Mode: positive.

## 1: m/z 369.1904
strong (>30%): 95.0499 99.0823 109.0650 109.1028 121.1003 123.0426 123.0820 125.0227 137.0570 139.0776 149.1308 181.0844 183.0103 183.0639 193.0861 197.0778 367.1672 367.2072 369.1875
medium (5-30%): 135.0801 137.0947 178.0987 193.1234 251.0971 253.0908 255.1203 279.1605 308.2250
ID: Fragments with one fitting formula: 95.0499 C6H7O+. Observed at 9.8 min.

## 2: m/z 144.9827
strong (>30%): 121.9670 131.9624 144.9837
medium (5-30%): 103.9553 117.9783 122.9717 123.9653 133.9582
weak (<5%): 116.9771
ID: Reads as inorganic or metal-containing ion. Observed at 9.8 min.

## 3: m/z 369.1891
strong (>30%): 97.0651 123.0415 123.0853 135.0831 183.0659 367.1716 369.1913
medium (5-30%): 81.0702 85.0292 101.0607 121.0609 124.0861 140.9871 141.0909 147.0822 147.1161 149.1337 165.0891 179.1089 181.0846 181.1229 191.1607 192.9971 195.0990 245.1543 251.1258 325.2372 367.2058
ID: Ranked ion formulas (unconfirmed): C17H30NaO7+ (67% of fragment height). Fragments with one fitting formula: 149.1337 C11H17+, 101.0607 C5H9O2+, 85.0292 C4H5O2+, 81.0702 C6H9+. Observed at 9.7 min.

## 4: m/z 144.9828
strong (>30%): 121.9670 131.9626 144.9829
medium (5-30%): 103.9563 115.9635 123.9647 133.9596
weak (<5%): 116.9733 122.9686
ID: Reads as inorganic or metal-containing ion. Observed at 9.8 min.

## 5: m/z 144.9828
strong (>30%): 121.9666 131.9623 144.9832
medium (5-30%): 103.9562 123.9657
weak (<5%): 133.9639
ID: Reads as inorganic or metal-containing ion. Observed at 9.8 min.

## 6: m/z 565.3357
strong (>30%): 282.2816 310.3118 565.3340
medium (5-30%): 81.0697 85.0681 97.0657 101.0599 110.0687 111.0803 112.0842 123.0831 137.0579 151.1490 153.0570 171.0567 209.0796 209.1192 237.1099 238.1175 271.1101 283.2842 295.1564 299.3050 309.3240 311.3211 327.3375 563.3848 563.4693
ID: Fragments with one fitting formula: 151.1490 C11H19+, 97.0657 C6H9O+, 81.0697 C6H9+. Observed at 9.9 min.

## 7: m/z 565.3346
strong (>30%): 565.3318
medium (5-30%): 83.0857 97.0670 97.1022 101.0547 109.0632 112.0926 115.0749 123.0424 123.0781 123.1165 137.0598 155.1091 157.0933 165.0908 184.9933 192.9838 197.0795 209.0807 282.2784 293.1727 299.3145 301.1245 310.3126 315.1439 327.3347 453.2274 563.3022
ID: Fragments with one fitting formula: 123.1165 C9H15+, 97.1022 C7H13+, 83.0857 C6H11+. Observed at 9.7 min.

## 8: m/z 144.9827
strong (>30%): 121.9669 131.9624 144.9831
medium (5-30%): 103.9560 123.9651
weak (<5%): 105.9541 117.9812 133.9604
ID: Reads as inorganic or metal-containing ion. Observed at 9.8 min.

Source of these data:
Source: Eggerthella lenta
MS platform: maXis
Preparation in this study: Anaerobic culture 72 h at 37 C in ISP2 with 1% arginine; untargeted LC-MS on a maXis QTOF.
Method: maXis
Medium: ISP2 with 1% arginine
Setting: anaerobic, 37 C
Time: 72 h
Strain: 14A
Study: UCSF E lenta cultures of 30 isolates
